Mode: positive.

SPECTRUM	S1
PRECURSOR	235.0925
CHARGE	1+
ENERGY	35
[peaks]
84.0449;100 C4H6NO+,106.0505;62 C3H8NO3+,
60.0448;55 C2H6NO+,217.0828;27 C8H13N2O5+ loss of H2O,
102.0555;23 C4H8NO2+,148.0611;23 C5H10NO4+ loss of C3H5NO2,
59.0496;17 C3H7O+,130.0505;11 C5H8NO3+,
199.0720;10 C8H11N2O4+ loss of 2 H2O,88.0398;7 C3H6NO2+,
56.0499;7 C3H6N+,57.0701;6 C4H9+,
126.0554;6 C6H8NO2+,171.0769;6 C7H11N2O3+ loss of CH2O2 + H2O,
101.0601;5 C5H9O2+
Interpretation: Tentatively H-glu-ser-oh, NC(CCC(=O)O)C(=O)NC(CO)C(=O)O or a related isomer (C8H14N2O6, [M+H]+). Estimated probability 0.70. Retention time: 50 s.
Possible structures for C8H14N2O6 [M+H]+ (probability): H-glu-ser-oh, NC(CCC(=O)O)C(=O)NC(CO)C(=O)O 70%; NC(CCC(=O)NC(CO)C(=O)O)C(=O)O 3%; none of these 27%

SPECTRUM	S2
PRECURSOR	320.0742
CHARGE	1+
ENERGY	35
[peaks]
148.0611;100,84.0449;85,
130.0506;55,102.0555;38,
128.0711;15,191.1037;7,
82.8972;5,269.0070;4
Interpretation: Ranked ion formulas (unconfirmed): C8H19NO10P+ 0.48. Small ions: 148.0611 C5H10NO4+, 130.0506 C5H8NO3+, 128.0711 C6H10NO2+, 102.0555 C4H8NO2+, 84.0449 C4H6NO+. Commonly read as 84.0449 (glutamate or glutamine fragment), though other structures fit. Retention time: 46 s.

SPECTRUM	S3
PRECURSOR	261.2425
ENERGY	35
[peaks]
59.0496;100 C3H7O+,103.0760;41 C5H11O2+,
57.0703;34 C4H9+,98.9847;32,
71.0860;25 C5H11+,85.1016;20 C6H13+,
85.0289;13,84.0447;8,
243.0481;5,157.0477;4
Interpretation: Tentatively 1-[2-(2-methoxyethoxy)ethoxy]decane, CCCCCCCCCCOCCOCCOC or a related isomer (C15H32O3, [M+H]+). Estimated probability 0.62. Retention time: 45 s.
Possible structures for C15H32O3 [M+H]+ (probability): 1-[2-(2-methoxyethoxy)ethoxy]decane, CCCCCCCCCCOCCOCCOC 62%; none of these 38%

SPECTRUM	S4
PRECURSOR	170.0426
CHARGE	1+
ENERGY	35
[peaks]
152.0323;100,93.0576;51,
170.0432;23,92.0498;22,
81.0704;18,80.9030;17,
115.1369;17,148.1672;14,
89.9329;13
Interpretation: The ion is C5H9NNaO4+. This scan alone may not settle the call. Retention time: 44 s.

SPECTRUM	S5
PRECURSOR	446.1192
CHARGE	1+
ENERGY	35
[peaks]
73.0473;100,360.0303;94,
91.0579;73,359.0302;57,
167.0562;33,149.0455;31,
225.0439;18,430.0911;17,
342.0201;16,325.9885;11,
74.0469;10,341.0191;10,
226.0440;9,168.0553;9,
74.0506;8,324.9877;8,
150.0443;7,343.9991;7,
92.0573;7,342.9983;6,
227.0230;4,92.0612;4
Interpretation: Likely siloxane background ion. Estimated probability 0.95. Retention time: 50 s.

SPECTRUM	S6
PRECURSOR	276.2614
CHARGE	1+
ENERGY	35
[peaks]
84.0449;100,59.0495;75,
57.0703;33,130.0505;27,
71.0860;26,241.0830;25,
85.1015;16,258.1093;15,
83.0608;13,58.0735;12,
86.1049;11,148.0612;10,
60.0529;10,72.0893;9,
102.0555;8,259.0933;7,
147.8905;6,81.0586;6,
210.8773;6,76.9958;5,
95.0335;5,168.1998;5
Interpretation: The ion is C16H35O3+. What was isolated is the M+1 isotope of that ion. Retention time: 48 s.

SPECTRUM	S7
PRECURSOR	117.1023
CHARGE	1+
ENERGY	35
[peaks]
100.0762;100 C5H10NO+ loss of NH3,71.0690;39,
70.0656;27 C4H8N+ loss of CH5NO,98.9847;21,
58.0656;13 C3H8N+ loss of C2H5NO,72.0449;12 C3H6NO+ loss of C2H7N
Interpretation: [M+H]+ of C5H12N2O; best candidate, uncertain: N-monoacetylalkane-alpha,omega-diamine, CC(=O)NCCCN. Class: Carboxylic acids and derivatives. Estimated probability 0.68. Retention time: 49 s.
Possible structures for C5H12N2O [M+H]+ (probability): N-monoacetylalkane-alpha,omega-diamine, CC(=O)NCCCN 68%; none of these 32%

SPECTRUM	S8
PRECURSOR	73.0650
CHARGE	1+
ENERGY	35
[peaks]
55.0546;100 C4H7+ loss of H2O,73.0653;50 C4H9O+ (precursor),
66.2925;9,62.7761;9,
55.2503;9,57.0398;9,
54.7447;9,55.2174;9,
62.2606;8
Interpretation: The ion is C4H9O+. Estimated probability 0.99. Retention time: 46 s.
Possible structures for C4H8O [M+H]+ (probability): 2-methylpropanal, CC(C)C=O 14%; Butanone, CCC(C)=O 8%; Butanal, CCCC=O 4%; none of these 74%

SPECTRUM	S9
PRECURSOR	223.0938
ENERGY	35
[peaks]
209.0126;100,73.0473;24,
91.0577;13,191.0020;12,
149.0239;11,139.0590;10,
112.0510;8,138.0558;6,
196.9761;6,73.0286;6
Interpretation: The ion is C8H11N6O2+. This scan alone may not settle the call. Much of the strong signal is not assigned to this ion. The spectrum may be mixed. Retention time: 49 s.

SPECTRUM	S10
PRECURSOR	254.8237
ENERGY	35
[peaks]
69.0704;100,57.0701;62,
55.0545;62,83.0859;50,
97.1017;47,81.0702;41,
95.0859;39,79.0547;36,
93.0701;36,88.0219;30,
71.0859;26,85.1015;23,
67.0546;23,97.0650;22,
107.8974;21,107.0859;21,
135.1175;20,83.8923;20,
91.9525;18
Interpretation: Reads as salt cluster ion (Cl4Na5+). This scan alone may not settle the call. Estimated probability 0.95. Retention time: 43 s.

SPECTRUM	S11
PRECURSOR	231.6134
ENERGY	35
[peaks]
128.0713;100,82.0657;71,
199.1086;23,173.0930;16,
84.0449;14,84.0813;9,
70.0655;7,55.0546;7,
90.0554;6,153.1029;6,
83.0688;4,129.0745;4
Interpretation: Not annotated. Retention time: 51 s.

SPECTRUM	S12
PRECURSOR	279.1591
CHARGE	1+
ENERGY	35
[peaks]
149.0240;100 C8H5O3+,57.0703;10 C4H9+,
219.0579;6,121.0290;5 C7H5O2+
Interpretation: Likely Dibutyl phthalate, CCCCOC(=O)c1ccccc1C(=O)OCCCC or a close isomer (C16H22O4, [M+H]+). Estimated probability 0.82. Retention time: 46 s.
Possible structures for C16H22O4 [M+H]+ (probability): Dibutyl phthalate, CCCCOC(=O)c1ccccc1C(=O)OCCCC 82%; Diisobutyl phthalate, CC(C)COC(=O)c1ccccc1C(=O)OCC(C)C 6%; none of these 12%

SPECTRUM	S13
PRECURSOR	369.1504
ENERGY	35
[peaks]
148.0612;100 C5H10NO4+,138.0555;72 C7H8NO2+,
84.0450;57 C4H6NO+,130.0504;48 C5H8NO3+,
204.0874;43 C8H14NO5+,102.0553;35 C4H8NO2+,
126.0557;16 C6H8NO2+,323.0302;12,
107.8585;11,245.1015;11,
168.0660;11 C8H10NO3+,144.0660;11 C6H10NO3+,
150.8765;11,61.0040;10,
342.3315;10
Interpretation: Tentative composition C13H25N2O10+. Estimated probability 0.50. Retention time: 48 s.

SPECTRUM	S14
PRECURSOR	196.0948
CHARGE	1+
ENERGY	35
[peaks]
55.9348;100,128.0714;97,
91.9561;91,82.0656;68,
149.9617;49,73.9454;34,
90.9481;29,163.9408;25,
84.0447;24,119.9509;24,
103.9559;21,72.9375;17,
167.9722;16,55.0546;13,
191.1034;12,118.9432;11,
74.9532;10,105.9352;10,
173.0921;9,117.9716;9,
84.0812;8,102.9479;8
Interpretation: Small ions: 128.0714 C6H10NO2+, 84.0812 C5H10N+, 84.0447 C4H6NO+, 82.0656 C5H8N+, 55.0546 C4H7+. Commonly read as 84.0447 (glutamate or glutamine fragment), though other structures fit. Retention time: 50 s.

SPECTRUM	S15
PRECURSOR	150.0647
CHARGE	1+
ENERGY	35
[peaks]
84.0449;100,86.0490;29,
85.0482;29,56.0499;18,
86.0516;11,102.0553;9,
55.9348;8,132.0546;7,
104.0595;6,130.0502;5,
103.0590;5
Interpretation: Mass differences fit CH2O2 + H2O to 86.0490. Small ions: 102.0553 C4H8NO2+, 84.0449 C4H6NO+, 56.0499 C3H6N+. Commonly read as 84.0449 (glutamate or glutamine fragment), though other structures fit. Retention time: 46 s.

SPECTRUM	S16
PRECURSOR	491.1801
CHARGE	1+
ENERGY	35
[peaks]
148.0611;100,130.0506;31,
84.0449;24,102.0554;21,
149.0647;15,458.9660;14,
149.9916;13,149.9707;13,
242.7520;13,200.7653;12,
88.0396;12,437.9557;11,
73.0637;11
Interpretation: Small ions: 148.0611 C5H10NO4+, 130.0506 C5H8NO3+, 102.0554 C4H8NO2+, 88.0396 C3H6NO2+, 84.0449 C4H6NO+. Commonly read as 84.0449 (glutamate or glutamine fragment), though other structures fit. Retention time: 48 s.

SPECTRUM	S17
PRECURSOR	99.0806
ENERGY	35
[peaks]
81.0704;100 C6H9+ loss of H2O,79.0548;52,
99.0810;31 C6H11O+ (precursor),55.0547;23 C4H7+ loss of C2H4O,
62.9635;20,80.9740;14,
53.0389;10 C4H5+ loss of C2H6O,71.0494;7 C4H7O+ loss of C2H4,
57.0703;5 C4H9+ loss of C2H2O,56.9598;4,
89.8935;4
Interpretation: C6H11O+; most likely C6H10O as [M+H]+. No structure assigned. Estimated probability 0.76. The spectrum may be mixed. Retention time: 47 s.
Possible structures for C6H10O [M+H]+ (probability): Cyclohexanone, O=C1CCCCC1 21%; 3-methylcyclopentanone, CC1CCC(=O)C1 8%; 4-hexen-3-one, CC=CC(=O)CC 7%; none of these 64%

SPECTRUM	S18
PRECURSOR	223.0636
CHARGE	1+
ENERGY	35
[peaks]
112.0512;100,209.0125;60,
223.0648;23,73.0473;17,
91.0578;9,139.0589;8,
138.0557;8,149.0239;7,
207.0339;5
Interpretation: Small ions: 112.0512 C4H6N3O+. The spectrum may be mixed. Retention time: 48 s.

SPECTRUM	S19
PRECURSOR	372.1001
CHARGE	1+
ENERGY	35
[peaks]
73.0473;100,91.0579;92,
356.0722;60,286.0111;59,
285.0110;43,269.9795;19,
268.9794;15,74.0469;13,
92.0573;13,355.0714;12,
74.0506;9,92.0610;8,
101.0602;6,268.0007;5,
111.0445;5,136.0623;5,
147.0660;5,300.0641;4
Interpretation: Small ions: 136.0623 C5H6N5+, 111.0445 C6H7O2+, 101.0602 C5H9O2+. Retention time: 49 s.

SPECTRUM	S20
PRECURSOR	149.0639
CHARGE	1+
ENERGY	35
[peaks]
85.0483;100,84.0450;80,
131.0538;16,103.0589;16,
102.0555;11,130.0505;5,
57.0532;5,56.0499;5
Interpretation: The ion is C5H10NO4+. What was isolated is the M+1 isotope of that ion. Retention time: 44 s.

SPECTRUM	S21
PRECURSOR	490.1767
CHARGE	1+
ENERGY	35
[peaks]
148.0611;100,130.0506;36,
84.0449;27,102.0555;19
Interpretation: Reads as magnesium adduct ion (MgC17H30N4O11+). Estimated probability 0.56. Retention time: 47 s.

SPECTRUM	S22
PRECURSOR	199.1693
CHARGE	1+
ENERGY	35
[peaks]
69.0703;100 C5H9+,111.1174;33 C8H15+ loss of C4H8O2,
55.0546;17 C4H7+,74.0969;10,
83.0861;9 C6H11+,57.0702;5 C4H9+,
67.0545;5 C5H7+,81.0703;4 C6H9+
Interpretation: C12H23O2+; most likely C12H22O2 as [M+H]+. No structure assigned. Estimated probability 0.88. Retention time: 50 s.

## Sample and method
Organism: Vibrio cholerae
MS platform: Thermo Fusion Orbitrap
This injection: strain: N16961 background; material: bacterial cells; method: rp pos; genotype: wild type; sample source: Bacterial origin
Study: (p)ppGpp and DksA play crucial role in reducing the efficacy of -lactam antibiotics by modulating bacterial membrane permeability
